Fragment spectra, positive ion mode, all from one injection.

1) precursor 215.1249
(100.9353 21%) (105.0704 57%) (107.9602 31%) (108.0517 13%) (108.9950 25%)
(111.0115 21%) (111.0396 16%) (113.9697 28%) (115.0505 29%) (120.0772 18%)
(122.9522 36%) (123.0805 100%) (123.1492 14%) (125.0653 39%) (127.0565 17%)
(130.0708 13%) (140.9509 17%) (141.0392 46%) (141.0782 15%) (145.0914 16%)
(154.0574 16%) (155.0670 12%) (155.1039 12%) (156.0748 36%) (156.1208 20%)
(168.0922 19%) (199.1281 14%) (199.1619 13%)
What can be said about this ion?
Neutral losses: C2H4O2 to 155.1039. Retention 865 s.

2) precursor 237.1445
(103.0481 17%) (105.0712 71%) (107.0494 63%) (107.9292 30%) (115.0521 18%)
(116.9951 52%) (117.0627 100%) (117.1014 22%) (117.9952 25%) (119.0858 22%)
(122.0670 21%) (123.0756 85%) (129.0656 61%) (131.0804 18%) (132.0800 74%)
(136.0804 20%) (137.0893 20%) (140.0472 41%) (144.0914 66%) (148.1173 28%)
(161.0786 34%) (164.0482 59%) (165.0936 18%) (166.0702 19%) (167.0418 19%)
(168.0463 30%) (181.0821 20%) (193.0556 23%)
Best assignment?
Neutral losses: C4H8 to 181.0821. Retention 866 s.

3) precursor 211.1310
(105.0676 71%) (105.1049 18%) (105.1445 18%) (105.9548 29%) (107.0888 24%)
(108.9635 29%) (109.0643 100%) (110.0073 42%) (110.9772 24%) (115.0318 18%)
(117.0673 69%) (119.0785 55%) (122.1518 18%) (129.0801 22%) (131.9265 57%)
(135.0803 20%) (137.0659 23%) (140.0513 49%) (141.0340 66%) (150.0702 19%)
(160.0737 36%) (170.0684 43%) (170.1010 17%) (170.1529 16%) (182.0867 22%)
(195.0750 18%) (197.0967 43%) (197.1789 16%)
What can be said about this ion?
Ion formula probably C10H20NaO3+. Much of the strong signal is not assigned to this ion. Retention 868 s.

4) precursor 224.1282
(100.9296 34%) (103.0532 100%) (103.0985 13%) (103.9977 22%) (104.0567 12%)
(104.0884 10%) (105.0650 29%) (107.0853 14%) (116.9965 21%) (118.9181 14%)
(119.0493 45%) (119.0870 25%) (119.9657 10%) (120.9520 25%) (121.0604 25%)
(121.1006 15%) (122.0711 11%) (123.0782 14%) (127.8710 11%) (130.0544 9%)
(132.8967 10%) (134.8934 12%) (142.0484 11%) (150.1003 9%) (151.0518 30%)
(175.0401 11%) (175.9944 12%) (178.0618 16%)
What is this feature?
Ion formula probably C12H18NO3+. A better scan would help confirm this. Much of the strong signal is not assigned to this ion. Retention 872 s.

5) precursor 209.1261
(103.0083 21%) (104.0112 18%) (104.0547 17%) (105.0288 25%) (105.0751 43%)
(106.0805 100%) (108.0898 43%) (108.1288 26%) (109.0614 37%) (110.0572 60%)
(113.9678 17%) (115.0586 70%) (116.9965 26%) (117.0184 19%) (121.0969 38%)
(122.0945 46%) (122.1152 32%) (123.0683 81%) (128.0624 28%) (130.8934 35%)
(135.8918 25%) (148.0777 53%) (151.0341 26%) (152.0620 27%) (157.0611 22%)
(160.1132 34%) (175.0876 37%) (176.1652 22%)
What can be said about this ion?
Fragments with one fitting formula: 121.0969 C4H13N2O2+. Retention 874 s.

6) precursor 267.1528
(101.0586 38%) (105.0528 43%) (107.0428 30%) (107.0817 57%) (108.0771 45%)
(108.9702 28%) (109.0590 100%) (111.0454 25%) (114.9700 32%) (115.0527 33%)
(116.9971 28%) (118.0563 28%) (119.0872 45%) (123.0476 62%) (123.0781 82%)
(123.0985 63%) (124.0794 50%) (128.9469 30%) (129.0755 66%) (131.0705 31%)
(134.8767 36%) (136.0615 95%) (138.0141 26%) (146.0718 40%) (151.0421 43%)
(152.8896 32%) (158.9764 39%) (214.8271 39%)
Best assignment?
Unassigned. Retention 875 s.

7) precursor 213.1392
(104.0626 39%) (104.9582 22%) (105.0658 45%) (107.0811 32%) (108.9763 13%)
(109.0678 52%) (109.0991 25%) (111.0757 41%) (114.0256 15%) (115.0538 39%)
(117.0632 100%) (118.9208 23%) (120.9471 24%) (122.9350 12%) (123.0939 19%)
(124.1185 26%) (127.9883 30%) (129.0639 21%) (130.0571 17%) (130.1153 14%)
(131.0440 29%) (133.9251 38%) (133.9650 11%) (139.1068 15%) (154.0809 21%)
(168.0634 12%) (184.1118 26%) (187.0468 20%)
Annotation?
Fragments with one fitting formula: 115.0538 C9H7+, 107.0811 C3H11N2O2+. Retention 877 s.

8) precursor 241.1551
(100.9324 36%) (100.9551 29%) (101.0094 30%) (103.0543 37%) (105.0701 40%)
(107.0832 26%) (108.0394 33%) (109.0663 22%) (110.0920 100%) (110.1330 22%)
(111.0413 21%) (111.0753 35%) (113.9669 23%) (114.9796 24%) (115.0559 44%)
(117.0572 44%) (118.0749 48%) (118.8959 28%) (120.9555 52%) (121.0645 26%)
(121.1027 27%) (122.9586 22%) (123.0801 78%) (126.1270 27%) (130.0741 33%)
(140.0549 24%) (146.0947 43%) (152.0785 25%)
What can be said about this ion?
Ion formula probably C12H21N2O3+. Much of the strong signal is not assigned to this ion. Retention 878 s.

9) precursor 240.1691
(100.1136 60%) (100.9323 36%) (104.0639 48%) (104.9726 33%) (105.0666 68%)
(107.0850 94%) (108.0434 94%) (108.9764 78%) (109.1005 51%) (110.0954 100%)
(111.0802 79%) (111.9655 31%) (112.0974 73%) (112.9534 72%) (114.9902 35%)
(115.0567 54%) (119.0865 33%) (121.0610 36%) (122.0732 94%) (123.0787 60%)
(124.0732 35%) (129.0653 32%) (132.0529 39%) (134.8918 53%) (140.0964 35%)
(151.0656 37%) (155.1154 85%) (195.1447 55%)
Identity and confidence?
Fragments with one fitting formula: 111.0802 C7H11O+. Retention 883 s.

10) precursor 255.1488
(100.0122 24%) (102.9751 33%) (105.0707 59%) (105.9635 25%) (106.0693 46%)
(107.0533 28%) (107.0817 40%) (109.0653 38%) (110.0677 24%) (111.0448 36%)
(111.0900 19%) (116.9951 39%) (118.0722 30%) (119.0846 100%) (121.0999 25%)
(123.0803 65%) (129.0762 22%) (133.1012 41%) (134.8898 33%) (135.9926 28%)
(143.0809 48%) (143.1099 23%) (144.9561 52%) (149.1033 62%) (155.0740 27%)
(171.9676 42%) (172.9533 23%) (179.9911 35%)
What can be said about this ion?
Fragments with one fitting formula: 133.1012 C10H13+, 109.0653 C7H9O+, 107.0817 C3H11N2O2+. Retention 884 s.

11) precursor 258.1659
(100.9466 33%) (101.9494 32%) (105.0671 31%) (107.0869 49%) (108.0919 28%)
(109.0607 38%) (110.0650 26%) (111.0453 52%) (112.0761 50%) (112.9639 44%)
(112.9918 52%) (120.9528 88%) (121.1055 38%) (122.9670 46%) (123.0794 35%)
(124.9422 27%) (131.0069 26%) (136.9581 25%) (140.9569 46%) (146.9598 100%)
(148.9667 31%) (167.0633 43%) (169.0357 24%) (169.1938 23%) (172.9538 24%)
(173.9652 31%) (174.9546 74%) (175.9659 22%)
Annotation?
Fragments with one fitting formula: 112.0761 C6H10NO+. Retention 889 s.

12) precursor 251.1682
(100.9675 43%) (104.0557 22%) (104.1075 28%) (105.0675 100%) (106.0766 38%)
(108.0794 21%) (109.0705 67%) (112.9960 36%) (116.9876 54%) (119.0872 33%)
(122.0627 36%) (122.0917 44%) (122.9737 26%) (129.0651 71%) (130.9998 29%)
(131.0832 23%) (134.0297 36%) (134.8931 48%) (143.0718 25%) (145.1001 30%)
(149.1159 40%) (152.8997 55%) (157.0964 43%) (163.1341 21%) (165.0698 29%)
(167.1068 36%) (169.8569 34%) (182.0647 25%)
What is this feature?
Not annotated. Retention 891 s.

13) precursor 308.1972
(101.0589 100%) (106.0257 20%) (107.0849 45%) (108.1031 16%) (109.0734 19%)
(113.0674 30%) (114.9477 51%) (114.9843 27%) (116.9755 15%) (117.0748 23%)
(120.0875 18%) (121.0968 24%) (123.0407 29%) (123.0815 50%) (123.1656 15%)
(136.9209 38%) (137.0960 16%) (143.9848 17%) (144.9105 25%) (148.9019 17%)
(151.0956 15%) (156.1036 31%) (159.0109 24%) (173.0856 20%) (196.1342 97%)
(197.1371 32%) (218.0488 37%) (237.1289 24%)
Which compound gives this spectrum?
Ion formula probably C16H26N3O3+. Much of the strong signal is not assigned to this ion. Retention 892 s.

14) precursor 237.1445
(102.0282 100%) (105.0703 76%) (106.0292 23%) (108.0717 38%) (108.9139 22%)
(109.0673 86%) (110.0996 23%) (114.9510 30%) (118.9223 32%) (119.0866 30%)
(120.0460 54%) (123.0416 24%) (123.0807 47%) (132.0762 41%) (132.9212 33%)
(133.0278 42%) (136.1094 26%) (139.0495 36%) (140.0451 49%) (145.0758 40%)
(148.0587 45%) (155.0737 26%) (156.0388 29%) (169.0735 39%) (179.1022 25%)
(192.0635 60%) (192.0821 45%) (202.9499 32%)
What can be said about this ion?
No confident match or formula. Retention 893 s.

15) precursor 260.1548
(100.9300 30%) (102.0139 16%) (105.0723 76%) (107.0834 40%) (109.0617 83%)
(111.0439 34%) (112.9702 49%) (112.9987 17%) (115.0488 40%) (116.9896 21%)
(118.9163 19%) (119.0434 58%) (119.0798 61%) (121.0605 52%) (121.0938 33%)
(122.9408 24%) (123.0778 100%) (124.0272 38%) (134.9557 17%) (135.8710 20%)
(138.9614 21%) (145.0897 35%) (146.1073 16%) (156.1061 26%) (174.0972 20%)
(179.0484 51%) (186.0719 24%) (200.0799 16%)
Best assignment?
Unassigned. Retention 897 s.

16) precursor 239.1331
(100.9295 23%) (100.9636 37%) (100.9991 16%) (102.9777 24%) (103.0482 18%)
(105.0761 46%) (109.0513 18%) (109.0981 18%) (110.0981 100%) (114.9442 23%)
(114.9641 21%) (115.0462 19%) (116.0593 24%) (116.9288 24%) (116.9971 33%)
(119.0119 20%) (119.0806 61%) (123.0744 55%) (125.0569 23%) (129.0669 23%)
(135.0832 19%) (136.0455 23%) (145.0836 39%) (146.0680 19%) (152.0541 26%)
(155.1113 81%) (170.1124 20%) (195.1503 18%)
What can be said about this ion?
Fragments with one fitting formula: 109.0513 C4H5N4+. Retention 898 s.

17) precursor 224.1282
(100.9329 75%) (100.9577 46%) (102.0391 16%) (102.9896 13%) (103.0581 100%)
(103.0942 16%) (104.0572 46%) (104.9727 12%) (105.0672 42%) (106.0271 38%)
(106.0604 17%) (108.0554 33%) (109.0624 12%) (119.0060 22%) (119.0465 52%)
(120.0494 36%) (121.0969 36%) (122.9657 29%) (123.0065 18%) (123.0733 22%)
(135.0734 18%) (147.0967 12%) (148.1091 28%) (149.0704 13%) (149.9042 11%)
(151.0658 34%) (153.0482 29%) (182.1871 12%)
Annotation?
The ion is C12H18NO3+. A better scan would help confirm this. Much of the strong signal is not assigned to this ion. Retention 899 s.

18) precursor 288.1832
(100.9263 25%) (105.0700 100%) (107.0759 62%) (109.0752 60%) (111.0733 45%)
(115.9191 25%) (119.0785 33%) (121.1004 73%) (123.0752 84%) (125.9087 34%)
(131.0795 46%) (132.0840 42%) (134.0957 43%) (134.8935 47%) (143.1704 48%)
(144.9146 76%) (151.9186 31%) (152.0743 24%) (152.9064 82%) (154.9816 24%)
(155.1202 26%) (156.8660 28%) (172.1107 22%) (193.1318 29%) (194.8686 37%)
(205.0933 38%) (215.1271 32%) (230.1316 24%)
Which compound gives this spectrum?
Unknown. Retention 901 s.

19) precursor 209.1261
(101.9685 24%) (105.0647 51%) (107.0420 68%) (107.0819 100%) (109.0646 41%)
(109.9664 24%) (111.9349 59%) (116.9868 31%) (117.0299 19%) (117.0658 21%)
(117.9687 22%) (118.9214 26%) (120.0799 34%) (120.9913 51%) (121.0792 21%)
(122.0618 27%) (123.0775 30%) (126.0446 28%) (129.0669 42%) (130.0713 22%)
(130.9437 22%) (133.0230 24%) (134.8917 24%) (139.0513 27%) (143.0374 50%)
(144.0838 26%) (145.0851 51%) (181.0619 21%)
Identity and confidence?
The ion at 105.0647 would be the monomer if this is a proton-bound dimer. Fragments with one fitting formula: 117.0658 C4H9N2O2+, 107.0819 C3H11N2O2+. Retention 902 s.

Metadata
Listed for the study as a whole: rat, mouse
MS platform: 6530 QTOF/MS
Preparation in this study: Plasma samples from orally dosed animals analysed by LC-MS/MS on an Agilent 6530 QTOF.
Material: plasma
Time: 1 h
Data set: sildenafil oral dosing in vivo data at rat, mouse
